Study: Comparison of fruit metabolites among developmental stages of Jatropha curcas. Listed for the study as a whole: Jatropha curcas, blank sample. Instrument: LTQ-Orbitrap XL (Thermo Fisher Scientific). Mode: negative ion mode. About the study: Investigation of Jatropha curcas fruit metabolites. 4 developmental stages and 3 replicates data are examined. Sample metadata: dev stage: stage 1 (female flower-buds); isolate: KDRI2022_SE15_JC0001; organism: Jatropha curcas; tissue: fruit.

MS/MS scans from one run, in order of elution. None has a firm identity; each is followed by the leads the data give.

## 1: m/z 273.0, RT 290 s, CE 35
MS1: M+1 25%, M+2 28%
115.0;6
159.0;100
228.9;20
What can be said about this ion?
Likely inorganic or metal-containing ion. Confidence 0.65.

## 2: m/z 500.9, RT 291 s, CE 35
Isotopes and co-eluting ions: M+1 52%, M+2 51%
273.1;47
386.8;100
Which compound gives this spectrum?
Likely inorganic or metal-containing ion. A better scan would help confirm this. Confidence 0.78.

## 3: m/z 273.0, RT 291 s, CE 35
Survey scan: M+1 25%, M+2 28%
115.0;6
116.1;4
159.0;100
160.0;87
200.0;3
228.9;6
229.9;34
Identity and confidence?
Likely inorganic or metal-containing ion. A better scan would help confirm this. Confidence 0.78.

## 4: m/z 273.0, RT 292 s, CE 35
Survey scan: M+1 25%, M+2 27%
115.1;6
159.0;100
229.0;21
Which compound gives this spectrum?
Likely inorganic or metal-containing ion. Confidence 0.65.

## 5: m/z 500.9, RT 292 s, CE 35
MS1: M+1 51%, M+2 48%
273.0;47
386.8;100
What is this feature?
Likely inorganic or metal-containing ion. Confidence 0.80.

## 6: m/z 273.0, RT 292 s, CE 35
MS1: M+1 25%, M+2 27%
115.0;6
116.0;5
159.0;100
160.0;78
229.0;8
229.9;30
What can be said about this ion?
Likely inorganic or metal-containing ion. A better scan would help confirm this. Confidence 0.78.

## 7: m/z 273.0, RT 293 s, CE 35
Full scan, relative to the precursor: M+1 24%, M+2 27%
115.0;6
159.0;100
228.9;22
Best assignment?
Likely inorganic or metal-containing ion. A better scan would help confirm this. Confidence 0.78.

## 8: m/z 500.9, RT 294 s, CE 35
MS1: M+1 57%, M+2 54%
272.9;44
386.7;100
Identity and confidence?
Likely inorganic or metal-containing ion. A better scan would help confirm this. Confidence 0.78.

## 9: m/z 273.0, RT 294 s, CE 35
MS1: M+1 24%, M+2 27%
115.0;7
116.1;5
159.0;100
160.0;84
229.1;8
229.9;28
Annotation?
Likely inorganic or metal-containing ion. A better scan would help confirm this. Confidence 0.78.

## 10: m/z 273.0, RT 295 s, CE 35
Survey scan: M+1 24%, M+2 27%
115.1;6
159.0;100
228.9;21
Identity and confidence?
Likely inorganic or metal-containing ion. Confidence 0.65.

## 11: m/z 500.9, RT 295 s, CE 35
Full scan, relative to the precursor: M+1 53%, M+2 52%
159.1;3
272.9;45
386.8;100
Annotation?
Likely inorganic or metal-containing ion. A better scan would help confirm this. Confidence 0.78.

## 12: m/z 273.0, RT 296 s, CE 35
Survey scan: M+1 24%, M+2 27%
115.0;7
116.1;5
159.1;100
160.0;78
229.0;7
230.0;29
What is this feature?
Likely inorganic or metal-containing ion. A better scan would help confirm this. Confidence 0.78.

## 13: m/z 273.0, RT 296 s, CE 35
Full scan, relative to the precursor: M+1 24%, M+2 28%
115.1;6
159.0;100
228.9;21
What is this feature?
Likely inorganic or metal-containing ion. Confidence 0.65.

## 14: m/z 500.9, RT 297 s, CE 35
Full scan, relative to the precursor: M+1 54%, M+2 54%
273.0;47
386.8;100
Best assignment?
Likely inorganic or metal-containing ion. A better scan would help confirm this. Confidence 0.78.

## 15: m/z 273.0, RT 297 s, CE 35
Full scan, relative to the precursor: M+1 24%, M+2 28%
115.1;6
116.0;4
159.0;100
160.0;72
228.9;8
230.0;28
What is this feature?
Likely inorganic or metal-containing ion. Confidence 0.65.

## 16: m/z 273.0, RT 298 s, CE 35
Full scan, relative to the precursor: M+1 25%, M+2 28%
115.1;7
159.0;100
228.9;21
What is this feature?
Likely inorganic or metal-containing ion. A better scan would help confirm this. Confidence 0.78.

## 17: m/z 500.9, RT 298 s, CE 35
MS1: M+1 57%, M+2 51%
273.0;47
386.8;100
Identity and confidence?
Likely inorganic or metal-containing ion. A better scan would help confirm this. Confidence 0.78.

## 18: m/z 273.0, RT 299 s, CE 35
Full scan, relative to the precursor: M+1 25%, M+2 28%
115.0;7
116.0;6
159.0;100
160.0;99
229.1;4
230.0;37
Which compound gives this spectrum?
Likely inorganic or metal-containing ion. A better scan would help confirm this. Confidence 0.78.

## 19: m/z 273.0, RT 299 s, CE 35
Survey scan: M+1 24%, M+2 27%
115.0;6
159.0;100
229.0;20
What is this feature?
Likely inorganic or metal-containing ion. A better scan would help confirm this. Confidence 0.78.

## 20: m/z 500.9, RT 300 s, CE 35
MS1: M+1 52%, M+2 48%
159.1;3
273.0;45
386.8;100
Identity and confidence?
Likely inorganic or metal-containing ion. A better scan would help confirm this. Confidence 0.78.

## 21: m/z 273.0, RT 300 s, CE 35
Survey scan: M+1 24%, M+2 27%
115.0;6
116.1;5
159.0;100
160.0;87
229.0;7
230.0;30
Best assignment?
Likely inorganic or metal-containing ion. A better scan would help confirm this. Confidence 0.78.

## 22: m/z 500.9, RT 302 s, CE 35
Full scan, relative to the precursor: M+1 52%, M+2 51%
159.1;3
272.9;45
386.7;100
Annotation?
Likely inorganic or metal-containing ion. A better scan would help confirm this. Confidence 0.78.

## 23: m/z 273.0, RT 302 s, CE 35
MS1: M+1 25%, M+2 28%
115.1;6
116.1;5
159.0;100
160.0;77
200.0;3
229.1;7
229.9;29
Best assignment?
Likely inorganic or metal-containing ion. A better scan would help confirm this. Confidence 0.78.

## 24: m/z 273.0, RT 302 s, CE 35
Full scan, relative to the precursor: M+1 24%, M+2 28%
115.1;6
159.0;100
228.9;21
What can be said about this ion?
Likely inorganic or metal-containing ion. A better scan would help confirm this. Confidence 0.78.

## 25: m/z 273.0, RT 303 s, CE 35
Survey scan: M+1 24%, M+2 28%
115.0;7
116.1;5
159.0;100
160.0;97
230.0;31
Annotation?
Likely inorganic or metal-containing ion. A better scan would help confirm this. Confidence 0.78.
